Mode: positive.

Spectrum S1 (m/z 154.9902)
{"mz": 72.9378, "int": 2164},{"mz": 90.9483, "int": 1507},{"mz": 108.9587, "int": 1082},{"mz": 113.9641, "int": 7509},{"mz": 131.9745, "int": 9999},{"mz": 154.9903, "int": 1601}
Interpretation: Reads as inorganic or metal-containing ion. Observed at 5.5 min.

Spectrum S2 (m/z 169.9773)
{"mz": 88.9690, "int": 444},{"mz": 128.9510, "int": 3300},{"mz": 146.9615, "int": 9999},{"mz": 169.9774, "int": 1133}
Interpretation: Reads as inorganic or metal-containing ion. Observed at 5.7 min.

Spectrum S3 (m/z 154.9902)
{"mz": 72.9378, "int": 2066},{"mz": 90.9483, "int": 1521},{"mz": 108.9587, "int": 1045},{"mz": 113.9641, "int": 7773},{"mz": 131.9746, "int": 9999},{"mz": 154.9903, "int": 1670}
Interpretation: Reads as inorganic or metal-containing ion. Observed at 5.7 min.

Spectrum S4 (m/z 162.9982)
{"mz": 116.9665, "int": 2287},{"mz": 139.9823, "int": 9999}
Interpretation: Reads as inorganic or metal-containing ion. Observed at 5.8 min.

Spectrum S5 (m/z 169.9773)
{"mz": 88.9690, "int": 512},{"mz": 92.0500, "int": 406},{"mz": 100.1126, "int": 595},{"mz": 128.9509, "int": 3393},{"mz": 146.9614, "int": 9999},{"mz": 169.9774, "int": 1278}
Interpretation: Reads as inorganic or metal-containing ion. Observed at 5.8 min.

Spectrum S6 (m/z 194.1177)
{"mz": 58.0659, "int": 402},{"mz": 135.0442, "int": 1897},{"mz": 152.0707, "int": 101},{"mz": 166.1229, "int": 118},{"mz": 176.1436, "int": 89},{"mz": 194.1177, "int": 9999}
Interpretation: [M]+ of C11H16NO2; a weak lead is (4-carboxyphenyl)methyl-trimethylazanium, C[N+](C)(C)Cc1ccc(C(=O)O)cc1 or something close to it. Observed at 5.8 min.
Candidates for C11H16NO2 [M]+, with the chance of each: (4-carboxyphenyl)methyl-trimethylazanium, C[N+](C)(C)Cc1ccc(C(=O)O)cc1, p=34%; (3-carboxyphenyl)methyl-trimethylazanium, C[N+](C)(C)Cc1cccc(C(=O)O)c1, p=6%; something else, p=60%
Peaks: 194.1177 C11H16NO2+ (precursor); 166.1229 C10H16NO+; 152.0707 C8H10NO2+; 135.0442 C8H7O2+; 58.0659 C3H8N+

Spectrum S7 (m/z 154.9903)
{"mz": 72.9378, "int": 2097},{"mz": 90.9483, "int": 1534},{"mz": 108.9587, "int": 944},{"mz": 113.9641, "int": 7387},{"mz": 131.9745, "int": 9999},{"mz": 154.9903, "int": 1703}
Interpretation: Reads as inorganic or metal-containing ion. Observed at 5.9 min.

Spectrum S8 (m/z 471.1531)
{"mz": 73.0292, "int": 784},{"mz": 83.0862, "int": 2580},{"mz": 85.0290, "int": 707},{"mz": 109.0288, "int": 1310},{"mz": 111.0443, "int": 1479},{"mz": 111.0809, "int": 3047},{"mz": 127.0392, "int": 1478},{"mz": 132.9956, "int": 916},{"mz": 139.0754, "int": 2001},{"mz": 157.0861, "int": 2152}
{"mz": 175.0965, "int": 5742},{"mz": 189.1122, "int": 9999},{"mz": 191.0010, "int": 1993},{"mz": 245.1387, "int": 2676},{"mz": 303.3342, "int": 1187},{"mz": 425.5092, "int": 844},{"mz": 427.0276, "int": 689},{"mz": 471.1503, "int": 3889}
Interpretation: Formula candidates: C18H31O12S+ (80% of fragment height). Under C18H31O12S+: assigned ions: 245.1387 C12H21O5+, 191.0010 C6H7O5S+, 189.1122 C9H17O4+, 175.0965 C8H15O4+, 157.0861 C8H13O3+, 139.0754 C8H11O2+, 132.9956 C4H5O3S+, 127.0392 C6H7O3+, 111.0809 C7H11O+, 111.0443 C6H7O2+, 109.0288 C6H5O2+, 85.0290 C4H5O2+, 83.0862 C6H11+, 73.0292 C3H5O2+. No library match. Observed at 6.0 min.

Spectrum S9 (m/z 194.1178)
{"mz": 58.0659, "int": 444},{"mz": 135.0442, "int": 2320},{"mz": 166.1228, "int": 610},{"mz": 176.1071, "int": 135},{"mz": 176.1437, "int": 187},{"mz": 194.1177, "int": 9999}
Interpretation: [M]+ of C11H16NO2; a weak lead is (4-carboxyphenyl)methyl-trimethylazanium, C[N+](C)(C)Cc1ccc(C(=O)O)cc1 or something close to it. Observed at 6.0 min.
Candidates for C11H16NO2 [M]+, with the chance of each: (4-carboxyphenyl)methyl-trimethylazanium, C[N+](C)(C)Cc1ccc(C(=O)O)cc1, p=33%; (3-carboxyphenyl)methyl-trimethylazanium, C[N+](C)(C)Cc1cccc(C(=O)O)c1, p=6%; something else, p=61%
Peaks: 194.1177 C11H16NO2+ (precursor); 176.1071 C11H14NO+; 166.1228 C10H16NO+; 135.0442 C8H7O2+; 58.0659 C3H8N+

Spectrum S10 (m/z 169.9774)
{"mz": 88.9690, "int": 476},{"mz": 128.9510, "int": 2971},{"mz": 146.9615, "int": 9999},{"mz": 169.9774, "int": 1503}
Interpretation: Reads as inorganic or metal-containing ion. Observed at 6.0 min.

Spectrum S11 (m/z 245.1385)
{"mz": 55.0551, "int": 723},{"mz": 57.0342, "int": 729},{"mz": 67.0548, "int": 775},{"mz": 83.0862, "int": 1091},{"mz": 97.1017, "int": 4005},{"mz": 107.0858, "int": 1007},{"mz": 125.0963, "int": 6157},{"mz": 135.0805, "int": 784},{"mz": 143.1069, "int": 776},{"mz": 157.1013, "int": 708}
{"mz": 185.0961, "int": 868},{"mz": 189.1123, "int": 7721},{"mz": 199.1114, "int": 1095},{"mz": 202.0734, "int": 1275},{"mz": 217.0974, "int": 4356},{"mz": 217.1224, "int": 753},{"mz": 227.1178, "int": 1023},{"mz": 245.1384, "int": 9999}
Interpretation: Ion C12H21O5+, likely [M+H]+ of C12H20O5; structure open. Observed at 6.1 min.
Peaks: 245.1384 C12H21O5+ (precursor); 189.1123 C9H17O4+; 143.1069 C8H15O2+; 135.0805 C9H11O+; 125.0963 C8H13O+; 107.0858 C8H11+; 97.1017 C7H13+; 83.0862 C6H11+; 67.0548 C5H7+; 57.0342 C3H5O+; 55.0551 C4H7+

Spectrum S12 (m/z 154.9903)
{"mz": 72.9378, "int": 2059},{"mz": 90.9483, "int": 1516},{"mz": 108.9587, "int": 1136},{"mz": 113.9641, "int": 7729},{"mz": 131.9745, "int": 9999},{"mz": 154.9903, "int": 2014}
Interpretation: Reads as inorganic or metal-containing ion. Observed at 6.1 min.

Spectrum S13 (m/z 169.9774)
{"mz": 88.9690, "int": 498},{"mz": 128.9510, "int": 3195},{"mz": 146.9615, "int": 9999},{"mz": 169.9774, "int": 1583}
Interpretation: Reads as inorganic or metal-containing ion. Observed at 6.2 min.

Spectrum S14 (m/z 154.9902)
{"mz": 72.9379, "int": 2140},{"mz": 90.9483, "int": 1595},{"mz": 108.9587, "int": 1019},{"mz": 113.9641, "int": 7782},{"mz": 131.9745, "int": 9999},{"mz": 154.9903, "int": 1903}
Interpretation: Reads as inorganic or metal-containing ion. Observed at 6.3 min.

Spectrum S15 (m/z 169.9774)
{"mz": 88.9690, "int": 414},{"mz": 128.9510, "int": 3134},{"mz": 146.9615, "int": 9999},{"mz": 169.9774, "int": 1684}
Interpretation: Reads as inorganic or metal-containing ion. Observed at 6.4 min.

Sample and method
Listed for the study as a whole: Synechococcus, environmental samples
Mass spectrometer: Orbitrap QExactive HF
Preparation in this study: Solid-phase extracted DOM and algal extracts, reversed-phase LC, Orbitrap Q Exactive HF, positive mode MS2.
Sample: material: algal extract
Study: DOM Interlab-LCMS 2021 - lab15
